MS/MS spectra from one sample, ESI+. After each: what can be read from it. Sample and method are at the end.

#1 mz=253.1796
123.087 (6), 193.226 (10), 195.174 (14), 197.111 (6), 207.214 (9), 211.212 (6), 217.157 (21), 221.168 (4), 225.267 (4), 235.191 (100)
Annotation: Neutral losses: 2 H2O to 217.157. Ion formula C15H25O3+; adduct and structure open. A better scan would help confirm this. Some main peaks are unassigned, so the spectrum may be mixed. It comes off at 7.1 min.

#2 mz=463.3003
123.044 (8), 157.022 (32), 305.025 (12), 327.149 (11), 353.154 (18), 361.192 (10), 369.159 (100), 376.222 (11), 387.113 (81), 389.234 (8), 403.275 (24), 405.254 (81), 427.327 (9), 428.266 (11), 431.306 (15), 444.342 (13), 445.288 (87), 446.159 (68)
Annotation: Neutral losses: H2O to 445.288. Fragments with one fitting formula: 123.044 C7H7O2+. No confident formula. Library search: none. It comes off at 6.5 min.

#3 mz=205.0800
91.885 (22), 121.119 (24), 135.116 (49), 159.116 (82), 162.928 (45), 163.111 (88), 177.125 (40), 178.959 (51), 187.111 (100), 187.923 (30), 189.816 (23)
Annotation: No confident formula. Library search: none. It comes off at 2.2 min.

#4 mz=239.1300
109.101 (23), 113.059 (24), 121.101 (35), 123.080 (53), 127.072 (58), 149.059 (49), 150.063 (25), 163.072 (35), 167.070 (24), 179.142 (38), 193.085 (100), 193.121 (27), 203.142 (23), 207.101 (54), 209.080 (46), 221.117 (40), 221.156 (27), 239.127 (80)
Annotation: Ion C13H19O4+, likely [M+H]+ of C13H18O4; structure open. (p = 0.71). It comes off at 6.9 min.

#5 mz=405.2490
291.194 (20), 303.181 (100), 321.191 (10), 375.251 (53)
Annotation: Tentative formulas, best first: C21H33N4O4+ (score 0.08, explains 100%). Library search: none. It comes off at 17.4 min.

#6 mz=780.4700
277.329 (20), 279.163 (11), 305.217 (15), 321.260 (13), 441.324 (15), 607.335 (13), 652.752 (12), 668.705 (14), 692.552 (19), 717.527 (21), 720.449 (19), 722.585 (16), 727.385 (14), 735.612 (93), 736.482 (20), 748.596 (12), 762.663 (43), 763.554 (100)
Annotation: Neutral losses: CO2 to 736.482, C2H4O2 to 720.449. No confident formula. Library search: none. It comes off at 14.3 min.

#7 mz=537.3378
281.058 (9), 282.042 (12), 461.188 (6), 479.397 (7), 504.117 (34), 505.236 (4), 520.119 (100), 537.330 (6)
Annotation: Likely siloxane background ion. A better scan would help confirm this. (p = 0.93). It comes off at 5.8 min.

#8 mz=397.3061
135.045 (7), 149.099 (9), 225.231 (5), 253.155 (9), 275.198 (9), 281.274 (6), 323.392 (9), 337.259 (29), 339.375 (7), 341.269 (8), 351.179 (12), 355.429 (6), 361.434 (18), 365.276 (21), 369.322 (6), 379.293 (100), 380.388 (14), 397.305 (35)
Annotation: Tentative formulas, best first: C22H41N2O4+ (score 0.69, explains 45%). If right, neutral C22H40N2O4, [M+H]+. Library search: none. It comes off at 16.8 min.

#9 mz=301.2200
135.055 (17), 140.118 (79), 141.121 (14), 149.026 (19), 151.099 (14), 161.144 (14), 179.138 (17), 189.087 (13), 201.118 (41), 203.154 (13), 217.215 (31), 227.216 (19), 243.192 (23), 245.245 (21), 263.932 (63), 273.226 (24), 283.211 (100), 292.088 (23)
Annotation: Neutral losses: H2O to 283.211, CO to 273.226. No confident formula. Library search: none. It comes off at 17.4 min.

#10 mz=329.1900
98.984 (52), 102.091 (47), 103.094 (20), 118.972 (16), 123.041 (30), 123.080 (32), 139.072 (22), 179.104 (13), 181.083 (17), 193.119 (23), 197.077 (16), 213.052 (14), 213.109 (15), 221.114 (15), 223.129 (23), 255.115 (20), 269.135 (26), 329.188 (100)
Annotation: No confident formula. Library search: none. It comes off at 6.0 min.

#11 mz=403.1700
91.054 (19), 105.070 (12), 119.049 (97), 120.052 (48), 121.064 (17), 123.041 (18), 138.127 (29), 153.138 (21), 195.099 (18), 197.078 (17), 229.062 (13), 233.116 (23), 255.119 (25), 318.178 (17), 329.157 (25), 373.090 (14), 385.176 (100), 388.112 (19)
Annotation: Fragments with one fitting formula: 138.127 C9H16N+, 105.070 C8H9+, 91.054 C7H7+. No confident formula. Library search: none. It comes off at 6.9 min.

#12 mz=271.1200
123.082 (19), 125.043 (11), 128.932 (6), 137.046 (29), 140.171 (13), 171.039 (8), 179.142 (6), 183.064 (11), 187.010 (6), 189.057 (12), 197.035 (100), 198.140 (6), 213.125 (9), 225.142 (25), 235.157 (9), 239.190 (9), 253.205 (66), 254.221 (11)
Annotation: Tentative composition C13H20ClN2O2+. It comes off at 3.4 min.

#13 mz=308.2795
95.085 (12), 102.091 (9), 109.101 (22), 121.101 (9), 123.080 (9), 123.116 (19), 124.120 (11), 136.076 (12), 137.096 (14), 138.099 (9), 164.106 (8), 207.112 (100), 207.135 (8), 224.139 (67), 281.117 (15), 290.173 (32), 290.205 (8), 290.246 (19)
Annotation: Fragments with one fitting formula: 95.085 C7H11+. No confident formula. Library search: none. It comes off at 16.7 min.

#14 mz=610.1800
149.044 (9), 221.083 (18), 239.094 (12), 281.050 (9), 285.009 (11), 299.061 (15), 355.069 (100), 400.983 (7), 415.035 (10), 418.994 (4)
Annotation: Likely siloxane background ion. A better scan would help confirm this. (p = 0.93). It comes off at 13.3 min.

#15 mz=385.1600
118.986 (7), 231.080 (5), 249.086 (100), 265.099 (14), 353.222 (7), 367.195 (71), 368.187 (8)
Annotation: Ion formula C22H25O6+; adduct and structure open. A better scan would help confirm this. Some main peaks are unassigned, so the spectrum may be mixed. It comes off at 7.5 min.

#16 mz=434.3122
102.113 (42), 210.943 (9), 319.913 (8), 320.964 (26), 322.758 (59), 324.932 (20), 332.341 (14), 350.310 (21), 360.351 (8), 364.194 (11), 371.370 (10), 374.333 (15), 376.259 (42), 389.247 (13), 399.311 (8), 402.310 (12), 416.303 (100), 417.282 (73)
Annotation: Neutral losses: H2O to 416.303. Tentative composition C23H40N5O3+. It comes off at 12.3 min.

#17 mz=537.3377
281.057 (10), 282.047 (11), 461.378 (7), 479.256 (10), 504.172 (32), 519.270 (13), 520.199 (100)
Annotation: Likely siloxane background ion. A better scan would help confirm this. (p = 0.93). It comes off at 6.8 min.

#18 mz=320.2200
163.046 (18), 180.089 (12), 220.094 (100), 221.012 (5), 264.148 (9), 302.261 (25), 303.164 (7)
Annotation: Ion formula C19H30NO3+; adduct and structure open. A better scan would help confirm this. Some main peaks are unassigned, so the spectrum may be mixed. It comes off at 10.8 min.

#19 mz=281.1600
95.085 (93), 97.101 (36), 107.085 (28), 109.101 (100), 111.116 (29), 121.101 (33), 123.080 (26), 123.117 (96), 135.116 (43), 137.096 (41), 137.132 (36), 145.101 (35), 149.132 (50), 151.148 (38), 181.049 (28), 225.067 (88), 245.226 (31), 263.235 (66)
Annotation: Fragments with one fitting formula: 149.132 C11H17+, 135.116 C10H15+, 123.117 C9H15+, 109.101 C8H13+, 95.085 C7H11+. Tentative formulas, best first: C13H21N4O3+ (score 0.13, explains 83%). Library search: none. It comes off at 15.3 min.

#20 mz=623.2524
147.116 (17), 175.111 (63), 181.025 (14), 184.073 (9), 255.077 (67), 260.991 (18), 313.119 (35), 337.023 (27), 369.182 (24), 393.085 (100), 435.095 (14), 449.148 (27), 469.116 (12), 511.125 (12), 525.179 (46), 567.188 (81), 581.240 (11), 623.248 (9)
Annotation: Neutral losses: C2H2O to 581.240, C4H8 to 567.188. Fragments with one fitting formula: 147.116 C11H15+. No confident formula. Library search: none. It comes off at 19.0 min.

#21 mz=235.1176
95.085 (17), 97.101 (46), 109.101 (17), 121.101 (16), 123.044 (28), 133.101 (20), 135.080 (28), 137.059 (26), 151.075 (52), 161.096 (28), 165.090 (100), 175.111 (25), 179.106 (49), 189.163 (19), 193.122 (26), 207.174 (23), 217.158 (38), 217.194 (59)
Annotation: Fragments with one fitting formula: 97.101 C7H13+, 95.085 C7H11+. No confident formula. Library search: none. It comes off at 12.7 min.

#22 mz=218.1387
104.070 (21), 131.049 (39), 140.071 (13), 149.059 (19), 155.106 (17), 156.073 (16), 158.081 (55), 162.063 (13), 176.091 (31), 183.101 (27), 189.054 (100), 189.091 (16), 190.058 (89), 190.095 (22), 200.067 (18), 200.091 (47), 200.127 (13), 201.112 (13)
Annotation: Neutral losses: NH3 to 201.112, H2O to 200.127, H2O + NH3 to 183.101, C3H6 to 176.091. Tentative composition C10H20NO4+. It comes off at 2.7 min.

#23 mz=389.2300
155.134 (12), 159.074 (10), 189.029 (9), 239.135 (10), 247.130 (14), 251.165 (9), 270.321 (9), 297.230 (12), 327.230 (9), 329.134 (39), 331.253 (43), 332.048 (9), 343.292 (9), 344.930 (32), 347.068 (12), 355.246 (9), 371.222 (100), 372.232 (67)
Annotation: Neutral losses: H2O to 371.222. Tentative composition C23H33O5+. (p = 0.68). It comes off at 0.6 min.

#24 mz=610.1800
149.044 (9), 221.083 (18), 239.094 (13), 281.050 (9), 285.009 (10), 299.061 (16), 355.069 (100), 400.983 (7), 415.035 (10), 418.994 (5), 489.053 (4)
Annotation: Likely siloxane background ion. A better scan would help confirm this. (p = 0.93). It comes off at 2.3 min.

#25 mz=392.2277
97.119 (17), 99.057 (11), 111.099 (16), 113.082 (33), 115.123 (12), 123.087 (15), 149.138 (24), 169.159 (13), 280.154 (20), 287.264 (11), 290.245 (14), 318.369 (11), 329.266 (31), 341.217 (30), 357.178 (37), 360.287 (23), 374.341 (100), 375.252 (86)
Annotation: Fragments with one fitting formula: 169.159 C11H21O+, 149.138 C5H17N4O+, 115.123 C6H15N2+. No confident formula. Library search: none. It comes off at 5.7 min.

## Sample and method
Sample origin: Homo sapiens
MS platform: LTQ Orbitrap Velos
Time: 48 h
Method: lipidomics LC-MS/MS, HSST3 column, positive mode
Material: primary lung fibroblasts
Treatment: mock infection (control)
Dataset: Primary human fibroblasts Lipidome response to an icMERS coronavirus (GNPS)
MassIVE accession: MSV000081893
